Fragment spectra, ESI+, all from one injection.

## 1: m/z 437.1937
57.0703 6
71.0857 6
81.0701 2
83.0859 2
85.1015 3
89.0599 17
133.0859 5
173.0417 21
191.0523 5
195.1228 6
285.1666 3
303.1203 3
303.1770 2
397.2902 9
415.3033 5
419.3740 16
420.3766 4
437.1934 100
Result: Ion formula probably C24H30NaO6+. The call may need more than this one scan. (p = 0.59). RT = 2292 s.
Structure candidates for C24H30O6 [M+Na]+, most likely first: Dimethyldibenzylidene sorbitol, Cc1ccc(C2OC3COC(c4ccc(C)c(C)c4)OC3C(C(O)CO)O2)cc1C 13% | something else 87%
Peaks: 57.0703 = C4H9+ | 71.0857 = C5H11+ | 81.0701 = C6H9+ | 83.0859 = C6H11+ | 85.1015 = C6H13+ | 173.0417 = C5H10NaO5+ | 191.0523 = C5H12NaO6+ | 195.1228 = C8H19O5+ | 303.1203 = C15H20NaO5+ | 437.1934 = C24H30NaO6+ (precursor)

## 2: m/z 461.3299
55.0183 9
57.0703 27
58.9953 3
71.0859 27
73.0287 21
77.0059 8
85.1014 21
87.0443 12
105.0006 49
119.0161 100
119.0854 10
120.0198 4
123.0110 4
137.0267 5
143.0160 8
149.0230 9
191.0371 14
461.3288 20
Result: Ion formula probably C25H49O5S+. (p = 0.82). RT = 2281 s.
Peaks: 55.0183 = C3H3O+ | 57.0703 = C4H9+ | 71.0859 = C5H11+ | 73.0287 = C3H5O2+ | 77.0059 = C2H5OS+ | 85.1014 = C6H13+ | 87.0443 = C4H7O2+ | 105.0006 = C3H5O2S+ | 119.0161 = C4H7O2S+ | 119.0854 = C9H11+ | 123.0110 = C3H7O3S+ | 137.0267 = C4H9O3S+ | 143.0160 = C6H7O2S+ | 191.0371 = C7H11O4S+ | 461.3288 = C25H49O5S+ (precursor)

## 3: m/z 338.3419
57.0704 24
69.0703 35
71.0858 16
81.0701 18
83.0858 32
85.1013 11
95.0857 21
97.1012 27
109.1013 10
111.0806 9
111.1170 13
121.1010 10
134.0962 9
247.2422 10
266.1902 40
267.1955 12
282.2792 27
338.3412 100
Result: The ion is C22H44NO+. (p = 1.00). RT = 2287 s.
Peaks: 57.0704 = C4H9+ | 69.0703 = C5H9+ | 71.0858 = C5H11+ | 81.0701 = C6H9+ | 83.0858 = C6H11+ | 85.1013 = C6H13+ | 95.0857 = C7H11+ | 97.1012 = C7H13+ | 109.1013 = C8H13+ | 111.0806 = C7H11O+ | 111.1170 = C8H15+ | 121.1010 = C9H13+ | 282.2792 = C18H36NO+ loss of C4H8 | 338.3412 = C22H44NO+ (precursor)

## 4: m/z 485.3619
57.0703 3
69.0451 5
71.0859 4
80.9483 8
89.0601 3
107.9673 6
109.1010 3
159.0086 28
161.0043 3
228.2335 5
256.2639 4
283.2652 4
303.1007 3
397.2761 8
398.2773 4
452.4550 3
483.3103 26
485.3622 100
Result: By mass alone: 109.1010 C8H13+, 89.0601 C4H9O2+, 71.0859 C5H11+, 69.0451 C3H5N2+, 57.0703 C4H9+. RT = 2277 s

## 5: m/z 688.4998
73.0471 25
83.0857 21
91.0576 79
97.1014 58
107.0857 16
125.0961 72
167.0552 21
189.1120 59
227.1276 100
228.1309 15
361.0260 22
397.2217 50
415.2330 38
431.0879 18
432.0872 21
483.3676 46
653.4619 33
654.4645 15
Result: Ion formula probably C37H70NO10+. RT = 2277 s.
Peaks: 83.0857 = C6H11+ | 97.1014 = C7H13+ | 107.0857 = C8H11+ | 125.0961 = C8H13O+ | 167.0552 = C5H11O6+ | 189.1120 = C9H17O4+ | 227.1276 = C12H19O4+ | 415.2330 = C21H35O8+ | 483.3676 = C28H51O6+ | 653.4619 = C37H65O9+ loss of H2O + NH3

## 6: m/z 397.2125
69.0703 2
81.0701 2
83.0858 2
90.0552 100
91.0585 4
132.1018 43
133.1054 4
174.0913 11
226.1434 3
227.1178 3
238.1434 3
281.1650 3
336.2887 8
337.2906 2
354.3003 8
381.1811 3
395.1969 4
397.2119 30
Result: Ion formula probably C23H29N2O4+. (p = 0.81). RT = 2289 s.
Peaks: 90.0552 = C3H8NO2+ | 132.1018 = C6H14NO2+ | 174.0913 = C11H12NO+ | 397.2119 = C23H29N2O4+ (precursor)

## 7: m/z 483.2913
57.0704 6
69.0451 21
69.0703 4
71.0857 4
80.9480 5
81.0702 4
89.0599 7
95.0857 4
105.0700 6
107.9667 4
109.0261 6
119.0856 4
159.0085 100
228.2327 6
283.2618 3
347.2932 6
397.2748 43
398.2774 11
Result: By mass alone: 105.0700 C8H9+, 89.0599 C4H9O2+, 69.0451 C3H5N2+, 57.0704 C4H9+. RT = 2279 s

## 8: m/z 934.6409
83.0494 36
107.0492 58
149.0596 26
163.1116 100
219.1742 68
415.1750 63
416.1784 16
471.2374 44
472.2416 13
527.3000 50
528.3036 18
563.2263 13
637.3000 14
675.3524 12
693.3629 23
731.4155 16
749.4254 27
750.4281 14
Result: Tentatively CC(C)(C)c1cc(CCC(=O)OCC(CO)(COC(=O)CCc2cc(C(C)(C)C)c(O)c(C(C)(C)C)c2)COC(=O)CCc2cc(C(C)(C)C)c(O)c(C(C)(C)C)c2)cc(C(C)(C)C)c1O (C56H84O10, [M+NH4]+). Likely class: Benzene and substituted derivatives. (p = 0.65). RT = 2300 s.
Structure candidates for C56H84O10 [M+NH4]+, most likely first: CC(C)(C)c1cc(CCC(=O)OCC(CO)(COC(=O)CCc2cc(C(C)(C)C)c(O)c(C(C)(C)C)c2)COC(=O)CCc2cc(C(C)(C)C)c(O)c(C(C)(C)C)c2)cc(C(C)(C)C)c1O 65% | something else 35%
Peaks: 83.0494 = C5H7O+ | 107.0492 = C7H7O+ | 149.0596 = C9H9O2+ | 163.1116 = C11H15O+ | 219.1742 = C15H23O+ | 415.1750 = C23H27O7+ | 471.2374 = C27H35O7+ | 527.3000 = C31H43O7+ | 637.3000 = C36H45O10+ | 693.3629 = C40H53O10+ | 749.4254 = C44H61O10+

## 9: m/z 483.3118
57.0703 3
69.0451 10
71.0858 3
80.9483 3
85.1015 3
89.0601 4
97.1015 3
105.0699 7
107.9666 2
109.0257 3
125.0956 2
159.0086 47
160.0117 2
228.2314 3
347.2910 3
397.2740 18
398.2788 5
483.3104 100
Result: Ion formula probably C25H48NaO5S+. (p = 0.78). RT = 2277 s.
Peaks: 57.0703 = C4H9+ | 71.0858 = C5H11+ | 85.1015 = C6H13+ | 97.1015 = C7H13+ | 105.0699 = C8H9+ | 109.0257 = C4H6NaO2+ | 125.0956 = C8H13O+ | 347.2910 = C21H40NaO2+ | 397.2740 = C21H42NaO3S+ loss of C4H6O2 | 483.3104 = C25H48NaO5S+ (precursor)

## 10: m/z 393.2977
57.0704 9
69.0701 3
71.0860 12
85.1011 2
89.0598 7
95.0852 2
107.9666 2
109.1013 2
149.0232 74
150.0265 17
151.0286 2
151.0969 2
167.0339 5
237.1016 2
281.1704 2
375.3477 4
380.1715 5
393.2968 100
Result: The ion is C22H42NaO4+. RT = 2299 s

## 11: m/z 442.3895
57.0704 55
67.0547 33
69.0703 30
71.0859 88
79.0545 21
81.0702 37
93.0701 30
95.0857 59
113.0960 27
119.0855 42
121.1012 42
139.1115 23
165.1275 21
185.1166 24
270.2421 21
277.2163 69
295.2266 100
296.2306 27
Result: The ion is C26H52NO4+. (p = 0.99). RT = 2283 s.
Peaks: 57.0704 = C4H9+ | 67.0547 = C5H7+ | 69.0703 = C5H9+ | 71.0859 = C5H11+ | 79.0545 = C6H7+ | 81.0702 = C6H9+ | 93.0701 = C7H9+ | 95.0857 = C7H11+ | 113.0960 = C7H13O+ | 119.0855 = C9H11+ | 121.1012 = C9H13+ | 139.1115 = C9H15O+ | 165.1275 = C11H17O+ | 185.1166 = C10H17O3+ | 270.2421 = C16H32NO2+

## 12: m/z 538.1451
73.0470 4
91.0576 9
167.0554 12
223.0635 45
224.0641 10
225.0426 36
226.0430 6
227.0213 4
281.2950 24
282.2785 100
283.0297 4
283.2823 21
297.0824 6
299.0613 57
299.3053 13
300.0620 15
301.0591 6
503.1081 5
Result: Reads as siloxane background ion. (p = 0.95). RT = 2298 s

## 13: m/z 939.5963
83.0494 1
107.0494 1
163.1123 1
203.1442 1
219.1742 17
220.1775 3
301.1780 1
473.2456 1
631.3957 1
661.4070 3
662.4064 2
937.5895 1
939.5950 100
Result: Tentatively CC(C)(C)c1cc(CCC(=O)OCC(CO)(COC(=O)CCc2cc(C(C)(C)C)c(O)c(C(C)(C)C)c2)COC(=O)CCc2cc(C(C)(C)C)c(O)c(C(C)(C)C)c2)cc(C(C)(C)C)c1O (C56H84O10, [M+Na]+). (p = 0.67). RT = 2301 s.
Structure candidates for C56H84O10 [M+Na]+, most likely first: CC(C)(C)c1cc(CCC(=O)OCC(CO)(COC(=O)CCc2cc(C(C)(C)C)c(O)c(C(C)(C)C)c2)COC(=O)CCc2cc(C(C)(C)C)c(O)c(C(C)(C)C)c2)cc(C(C)(C)C)c1O 67% | something else 33%
Peaks: 83.0494 = C5H7O+ | 163.1123 = C11H15O+ | 203.1442 = C14H19O+ | 219.1742 = C15H23O+ | 301.1780 = C17H26NaO3+ | 662.4064 = C37H58O10+•

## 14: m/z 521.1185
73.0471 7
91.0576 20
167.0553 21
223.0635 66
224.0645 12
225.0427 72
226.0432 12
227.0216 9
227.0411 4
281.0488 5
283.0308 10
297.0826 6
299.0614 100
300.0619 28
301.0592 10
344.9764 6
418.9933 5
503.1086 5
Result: Reads as siloxane background ion. (p = 0.95). RT = 2298 s

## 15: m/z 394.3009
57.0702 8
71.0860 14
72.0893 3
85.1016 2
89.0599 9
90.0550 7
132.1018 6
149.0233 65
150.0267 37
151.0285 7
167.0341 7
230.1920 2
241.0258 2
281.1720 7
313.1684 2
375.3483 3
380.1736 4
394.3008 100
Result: The ion is C22H42NaO4+. What was isolated is the M+1 isotope of that ion. RT = 2295 s

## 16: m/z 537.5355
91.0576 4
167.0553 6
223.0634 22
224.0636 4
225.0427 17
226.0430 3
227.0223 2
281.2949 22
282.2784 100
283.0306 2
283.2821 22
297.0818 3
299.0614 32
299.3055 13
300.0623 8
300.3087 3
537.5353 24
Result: Tentatively N-[2-(hexadecanoylamino)ethyl]hexadecanamide, CCCCCCCCCCCCCCCC(=O)NCCNC(=O)CCCCCCCCCCCCCCC or a related isomer (C34H68N2O2, [M+H]+). Likely class: Fatty Acyls. A better scan would help confirm this. (p = 0.62). RT = 2298 s.
Structure candidates for C34H68N2O2 [M+H]+, most likely first: N-[2-(hexadecanoylamino)ethyl]hexadecanamide, CCCCCCCCCCCCCCCC(=O)NCCNC(=O)CCCCCCCCCCCCCCC 62% | something else 38%
Peaks: 281.2949 = C18H37N2+ | 282.2784 = C18H36NO+ | 299.3055 = C18H39N2O+ | 537.5353 = C34H69N2O2+ (precursor)

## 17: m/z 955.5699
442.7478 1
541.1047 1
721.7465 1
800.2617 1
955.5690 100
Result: Ion formula probably C56H84KO10+. Another ion of the same compound would help confirm this. RT = 2300 s

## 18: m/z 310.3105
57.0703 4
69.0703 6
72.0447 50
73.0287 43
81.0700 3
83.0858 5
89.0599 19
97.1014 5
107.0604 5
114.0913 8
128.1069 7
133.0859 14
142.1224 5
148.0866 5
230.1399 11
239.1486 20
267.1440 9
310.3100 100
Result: By mass alone: 107.0604 C6H7N2+, 97.1014 C7H13+, 89.0599 C4H9O2+, 83.0858 C6H11+, 81.0700 C6H9+, 73.0287 C3H5O2+, 72.0447 C3H6NO+, 69.0703 C5H9+, 57.0703 C4H9+. RT = 2269 s

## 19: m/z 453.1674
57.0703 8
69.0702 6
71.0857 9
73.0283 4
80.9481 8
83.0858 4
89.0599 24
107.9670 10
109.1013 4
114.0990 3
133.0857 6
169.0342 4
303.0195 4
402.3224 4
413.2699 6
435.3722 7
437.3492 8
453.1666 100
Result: By mass alone: 109.1013 C8H13+, 89.0599 C4H9O2+, 83.0858 C6H11+, 73.0283 C3H5O2+, 71.0857 C5H11+, 69.0702 C5H9+, 57.0703 C4H9+. RT = 2267 s

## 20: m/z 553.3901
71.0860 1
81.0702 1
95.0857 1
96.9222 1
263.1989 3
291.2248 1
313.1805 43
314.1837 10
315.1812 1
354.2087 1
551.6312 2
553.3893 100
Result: Ion C30H58NaO5S+, likely [M+Na]+ of C30H58O5S; structure open. (p = 0.70). RT = 2275 s.
Structure candidates for C30H58O5S [M+Na]+, most likely first: Didodecyl 3,3'-sulphinylbispropionate, CCCCCCCCCCCCOC(=O)CC[S+]([O-])CCC(=O)OCCCCCCCCCCCC 37% | something else 63%
Peaks: 263.1989 = C15H28NaO2+ | 313.1805 = C15H30NaO3S+ | 553.3893 = C30H58NaO5S+ (precursor)

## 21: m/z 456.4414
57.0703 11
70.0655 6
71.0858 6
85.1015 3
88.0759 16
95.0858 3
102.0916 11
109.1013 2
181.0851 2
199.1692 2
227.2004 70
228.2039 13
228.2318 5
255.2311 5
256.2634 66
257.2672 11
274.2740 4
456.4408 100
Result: Ion formula probably C28H58NO3+. (p = 0.83). RT = 2274 s.
Peaks: 57.0703 = C4H9+ | 70.0655 = C4H8N+ | 71.0858 = C5H11+ | 85.1015 = C6H13+ | 88.0759 = C4H10NO+ | 95.0858 = C7H11+ | 102.0916 = C5H12NO+ | 227.2004 = C14H27O2+ | 228.2318 = C14H30NO+ | 255.2311 = C16H31O2+ | 256.2634 = C16H34NO+ | 274.2740 = C16H36NO2+ | 456.4408 = C28H58NO3+ (precursor)

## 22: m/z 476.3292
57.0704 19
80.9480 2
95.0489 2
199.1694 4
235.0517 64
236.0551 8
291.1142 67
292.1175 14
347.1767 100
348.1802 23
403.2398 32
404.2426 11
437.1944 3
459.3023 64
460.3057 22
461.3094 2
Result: Tentatively bis(2,4-ditert-butylphenyl) hydrogen phosphite, CC(C)(C)c1ccc(OP(O)Oc2ccc(C(C)(C)C)cc2C(C)(C)C)c(C(C)(C)C)c1 (C28H43O3P, [M+NH4]+). Likely class: Benzene and substituted derivatives. (p = 0.58). RT = 2303 s.
Structure candidates for C28H43O3P [M+NH4]+, most likely first: bis(2,4-ditert-butylphenyl) hydrogen phosphite, CC(C)(C)c1ccc(OP(O)Oc2ccc(C(C)(C)C)cc2C(C)(C)C)c(C(C)(C)C)c1 58% | something else 42%
Peaks: 57.0704 = C4H9+ | 235.0517 = C12H12O3P+ | 291.1142 = C16H20O3P+ | 347.1767 = C20H28O3P+ | 403.2398 = C24H36O3P+ loss of C4H11N | 459.3023 = C28H44O3P+ loss of NH3

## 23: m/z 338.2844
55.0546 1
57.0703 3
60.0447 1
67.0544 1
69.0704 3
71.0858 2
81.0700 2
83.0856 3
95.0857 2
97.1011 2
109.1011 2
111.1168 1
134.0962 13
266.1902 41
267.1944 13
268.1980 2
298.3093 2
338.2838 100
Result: Ion C24H36N+, likely [M+H]+ of C24H35N; structure open. (p = 0.81). RT = 2284 s.
Peaks: 57.0703 = C4H9+ | 69.0704 = C5H9+ | 71.0858 = C5H11+ | 81.0700 = C6H9+ | 83.0856 = C6H11+ | 95.0857 = C7H11+ | 97.1011 = C7H13+ | 109.1011 = C8H13+ | 134.0962 = C9H12N+ | 266.1902 = C19H24N+ loss of C5H12 | 338.2838 = C24H36N+ (precursor)

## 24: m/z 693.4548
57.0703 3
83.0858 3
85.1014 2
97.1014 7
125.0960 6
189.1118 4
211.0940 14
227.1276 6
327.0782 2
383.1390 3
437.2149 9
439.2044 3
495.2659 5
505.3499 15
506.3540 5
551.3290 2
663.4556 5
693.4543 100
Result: Ion formula probably C37H66NaO10+. RT = 2276 s.
Peaks: 57.0703 = C4H9+ | 83.0858 = C6H11+ | 85.1014 = C6H13+ | 97.1014 = C7H13+ | 125.0960 = C8H13O+ | 189.1118 = C9H17O4+ | 211.0940 = C9H16NaO4+ | 227.1276 = C12H19O4+ | 437.2149 = C21H34NaO8+ | 693.4543 = C37H66NaO10+ (precursor)

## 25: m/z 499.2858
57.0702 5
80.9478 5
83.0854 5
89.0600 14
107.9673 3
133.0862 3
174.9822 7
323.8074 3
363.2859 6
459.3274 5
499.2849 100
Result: Ion C25H48KO5S+, likely [M+K]+ of C25H48O5S; structure open. Another ion of the same compound would help confirm this. (p = 0.73). RT = 2279 s.
Peaks: 57.0702 = C4H9+ | 83.0854 = C6H11+ | 174.9822 = C4H8KO3S+ | 499.2849 = C25H48KO5S+ (precursor)

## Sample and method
Organism: Mitragyna speciosa
Acquired on: Q Exactive Plus
Method: positive mode, Q Exactive Plus
Strain: red vein
Material: leaf
Title: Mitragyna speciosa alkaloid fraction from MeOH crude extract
